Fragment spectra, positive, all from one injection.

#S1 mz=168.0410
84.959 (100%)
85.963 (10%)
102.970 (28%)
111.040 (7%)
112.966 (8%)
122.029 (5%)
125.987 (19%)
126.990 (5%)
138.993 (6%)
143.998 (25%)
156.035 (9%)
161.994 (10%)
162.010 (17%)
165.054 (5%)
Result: Ion formula probably C9H7NNaO+. Another ion of the same compound would help confirm this. Some main peaks are unassigned, so the spectrum may be mixed. Elutes at 2.4 min.

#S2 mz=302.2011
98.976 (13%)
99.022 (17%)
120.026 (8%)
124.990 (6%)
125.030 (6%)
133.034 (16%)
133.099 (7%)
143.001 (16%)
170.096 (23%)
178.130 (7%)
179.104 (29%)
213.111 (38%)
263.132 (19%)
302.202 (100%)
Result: Unassigned. Elutes at 4.9 min.

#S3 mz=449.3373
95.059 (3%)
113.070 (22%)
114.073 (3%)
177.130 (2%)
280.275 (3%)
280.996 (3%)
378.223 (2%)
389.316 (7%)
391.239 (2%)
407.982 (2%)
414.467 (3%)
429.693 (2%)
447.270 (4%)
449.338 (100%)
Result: Ion formula probably C26H45N2O4+. Elutes at 4.9 min.
Annotated peaks: 449.338 C26H45N2O4+ precursor; 389.316 C24H41N2O2+ (C2H4O2 lost); 113.070 C5H9N2O+; 95.059 C5H7N2+

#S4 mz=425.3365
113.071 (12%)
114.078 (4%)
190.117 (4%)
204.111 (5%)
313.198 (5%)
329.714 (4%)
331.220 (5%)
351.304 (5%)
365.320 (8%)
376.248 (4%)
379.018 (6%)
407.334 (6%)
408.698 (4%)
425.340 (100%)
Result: Small ions: 113.071 C5H9N2O+. Elutes at 5.0 min.

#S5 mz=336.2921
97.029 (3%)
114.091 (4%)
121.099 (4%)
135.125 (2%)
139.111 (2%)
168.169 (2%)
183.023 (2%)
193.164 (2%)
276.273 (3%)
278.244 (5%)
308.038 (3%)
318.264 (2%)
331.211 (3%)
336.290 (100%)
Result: Ion formula C21H38NO2+; adduct and structure open. A better scan would help confirm this. Elutes at 5.1 min.

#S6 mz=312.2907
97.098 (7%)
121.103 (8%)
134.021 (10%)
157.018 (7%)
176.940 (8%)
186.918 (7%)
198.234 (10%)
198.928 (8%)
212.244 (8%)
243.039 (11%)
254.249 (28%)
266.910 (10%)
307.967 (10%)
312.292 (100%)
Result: Ion formula probably C19H38NO2+. Elutes at 5.2 min.

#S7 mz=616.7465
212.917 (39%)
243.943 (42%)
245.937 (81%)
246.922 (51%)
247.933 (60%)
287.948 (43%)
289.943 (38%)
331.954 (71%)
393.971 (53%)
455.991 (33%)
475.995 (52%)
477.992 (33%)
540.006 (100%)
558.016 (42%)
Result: Reads as inorganic or metal-containing ion. Elutes at 5.7 min.

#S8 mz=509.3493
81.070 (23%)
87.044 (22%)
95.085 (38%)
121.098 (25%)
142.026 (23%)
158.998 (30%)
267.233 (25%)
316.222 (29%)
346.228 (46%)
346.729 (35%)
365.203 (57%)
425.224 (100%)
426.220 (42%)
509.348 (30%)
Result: Small ions: 95.085 C7H11+, 87.044 C4H7O2+, 81.070 C6H9+. Elutes at 6.0 min.

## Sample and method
Species: Homo sapiens
Instrument: impact
Preparation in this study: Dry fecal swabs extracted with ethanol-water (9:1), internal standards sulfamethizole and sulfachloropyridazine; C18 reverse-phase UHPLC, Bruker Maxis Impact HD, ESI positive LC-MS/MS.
Material: feces
Time: day 6
Method: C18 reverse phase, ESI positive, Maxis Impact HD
Clinical group: healthy
Extract: ethanol-water (9:1)
Project: Malawi Legume Study
